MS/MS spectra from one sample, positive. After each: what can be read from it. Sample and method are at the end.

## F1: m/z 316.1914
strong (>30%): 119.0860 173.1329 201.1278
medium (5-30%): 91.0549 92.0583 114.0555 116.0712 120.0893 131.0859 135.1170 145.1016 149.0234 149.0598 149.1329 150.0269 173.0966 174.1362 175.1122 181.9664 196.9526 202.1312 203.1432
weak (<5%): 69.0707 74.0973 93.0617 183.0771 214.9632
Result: Low-mass fragments fit 145.1016 C11H13+, 131.0859 C10H11+, 119.0860 C9H11+, 116.0712 C5H10NO2+, 114.0555 C5H8NO2+, 91.0549 C7H7+. No confident formula. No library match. RT = 6.4 min

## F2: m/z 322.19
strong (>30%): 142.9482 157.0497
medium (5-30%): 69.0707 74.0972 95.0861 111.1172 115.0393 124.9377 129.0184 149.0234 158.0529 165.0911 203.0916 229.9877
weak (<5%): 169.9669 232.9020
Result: Low-mass fragments fit 115.0393 C5H7O3+, 111.1172 C8H15+, 95.0861 C7H11+, 74.0972 C4H12N+, 69.0707 C5H9+. No confident formula. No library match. RT = 6.5 min

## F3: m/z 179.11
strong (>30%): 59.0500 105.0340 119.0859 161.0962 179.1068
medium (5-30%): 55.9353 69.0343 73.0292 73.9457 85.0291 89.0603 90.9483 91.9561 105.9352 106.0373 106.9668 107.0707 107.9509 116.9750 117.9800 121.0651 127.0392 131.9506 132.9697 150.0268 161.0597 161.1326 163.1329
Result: Low-mass fragments fit 89.0603 C4H9O2+, 59.0500 C3H7O+. No confident formula. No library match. RT = 6.5 min

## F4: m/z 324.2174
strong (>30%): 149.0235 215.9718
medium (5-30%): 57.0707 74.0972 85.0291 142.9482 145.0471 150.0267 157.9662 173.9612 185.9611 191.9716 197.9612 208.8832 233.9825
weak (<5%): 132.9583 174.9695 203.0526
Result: Low-mass fragments fit 85.0291 C4H5O2+, 74.0972 C4H12N+, 57.0707 C4H9+. No confident formula. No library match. RT = 6.5 min

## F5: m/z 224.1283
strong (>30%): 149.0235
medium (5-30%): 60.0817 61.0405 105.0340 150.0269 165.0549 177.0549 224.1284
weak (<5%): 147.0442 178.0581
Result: Low-mass fragments fit 60.0817 C3H10N+. No confident formula. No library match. RT = 6.5 min

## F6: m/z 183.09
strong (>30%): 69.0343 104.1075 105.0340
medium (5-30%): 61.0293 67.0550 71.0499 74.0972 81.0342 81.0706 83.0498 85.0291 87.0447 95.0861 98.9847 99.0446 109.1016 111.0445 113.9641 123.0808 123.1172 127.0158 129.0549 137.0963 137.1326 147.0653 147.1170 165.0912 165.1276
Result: Low-mass fragments fit 123.0808 C8H11O+, 111.0445 C6H7O2+, 109.1016 C8H13+, 104.1075 C5H14NO+, 81.0706 C6H9+, 74.0972 C4H12N+, 67.0550 C5H7+, 61.0293 C2H5O2+. No confident formula. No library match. RT = 6.5 min

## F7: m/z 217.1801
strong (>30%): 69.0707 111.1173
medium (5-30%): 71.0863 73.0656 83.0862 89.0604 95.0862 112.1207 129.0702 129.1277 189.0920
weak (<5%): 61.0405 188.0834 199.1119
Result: Low-mass fragments fit 129.1277 C8H17O+, 111.1173 C8H15+, 89.0604 C4H9O2+, 83.0862 C6H11+, 73.0656 C4H9O+, 71.0863 C5H11+, 69.0707 C5H9+. No confident formula. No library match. RT = 6.5 min

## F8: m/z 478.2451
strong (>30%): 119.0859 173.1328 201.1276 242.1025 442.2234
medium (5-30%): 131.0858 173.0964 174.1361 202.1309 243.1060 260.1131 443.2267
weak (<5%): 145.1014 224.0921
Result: Low-mass fragments fit 131.0858 C10H11+, 119.0859 C9H11+. No confident formula. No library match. RT = 6.5 min

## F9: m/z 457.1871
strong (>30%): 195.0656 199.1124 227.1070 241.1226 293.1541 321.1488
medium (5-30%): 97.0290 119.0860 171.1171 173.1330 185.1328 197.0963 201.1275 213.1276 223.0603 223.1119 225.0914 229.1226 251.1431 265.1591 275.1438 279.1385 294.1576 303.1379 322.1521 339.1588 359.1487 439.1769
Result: Reads as calcium adduct ion (CaC16H35NO11+). Confidence 0.63. RT = 6.5 min

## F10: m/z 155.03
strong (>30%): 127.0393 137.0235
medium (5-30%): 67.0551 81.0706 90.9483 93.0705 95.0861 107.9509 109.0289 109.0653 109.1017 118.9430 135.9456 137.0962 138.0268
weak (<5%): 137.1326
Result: Low-mass fragments fit 67.0551 C5H7+. No confident formula. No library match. RT = 6.6 min

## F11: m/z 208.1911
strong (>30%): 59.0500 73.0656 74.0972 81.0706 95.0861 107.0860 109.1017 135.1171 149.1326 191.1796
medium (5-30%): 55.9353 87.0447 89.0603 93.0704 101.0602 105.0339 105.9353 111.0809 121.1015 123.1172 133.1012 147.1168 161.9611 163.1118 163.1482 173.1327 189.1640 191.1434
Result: Low-mass fragments fit 74.0972 C4H12N+. No confident formula. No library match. RT = 6.6 min

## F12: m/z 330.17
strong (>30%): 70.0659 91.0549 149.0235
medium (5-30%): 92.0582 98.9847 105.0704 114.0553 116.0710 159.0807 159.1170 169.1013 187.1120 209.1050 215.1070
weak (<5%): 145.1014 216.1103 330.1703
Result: Low-mass fragments fit 169.1013 C13H13+, 159.1170 C12H15+, 116.0710 C5H10NO2+, 114.0553 C5H8NO2+, 105.0704 C8H9+, 91.0549 C7H7+, 70.0659 C4H8N+. No confident formula. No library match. RT = 6.6 min

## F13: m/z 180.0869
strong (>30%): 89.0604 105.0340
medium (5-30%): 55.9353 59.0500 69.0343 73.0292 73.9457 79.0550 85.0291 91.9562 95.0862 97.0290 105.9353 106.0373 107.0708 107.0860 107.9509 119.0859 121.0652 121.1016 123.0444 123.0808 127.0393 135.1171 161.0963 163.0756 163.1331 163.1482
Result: Low-mass fragments fit 107.0708 C4H11O3+, 89.0604 C4H9O2+, 73.0292 C3H5O2+, 59.0500 C3H7O+. No confident formula. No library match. RT = 6.6 min

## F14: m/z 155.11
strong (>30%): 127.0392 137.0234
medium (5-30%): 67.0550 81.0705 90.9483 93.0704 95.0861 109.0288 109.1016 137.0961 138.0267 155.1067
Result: No confident formula. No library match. RT = 6.6 min

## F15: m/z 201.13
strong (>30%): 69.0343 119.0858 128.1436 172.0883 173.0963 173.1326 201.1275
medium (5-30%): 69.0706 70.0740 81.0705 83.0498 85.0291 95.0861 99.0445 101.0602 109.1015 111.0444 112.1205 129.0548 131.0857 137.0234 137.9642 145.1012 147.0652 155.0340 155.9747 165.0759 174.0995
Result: Low-mass fragments fit 128.1436 C8H18N+, 109.1015 C8H13+, 95.0861 C7H11+, 83.0498 C5H7O+, 81.0705 C6H9+, 69.0706 C5H9+, 69.0343 C4H5O+. No confident formula. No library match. RT = 6.6 min

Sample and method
Species: Aspergillus aculeatus
MS platform: Q Exactive
Study: FAC-MS A terreus
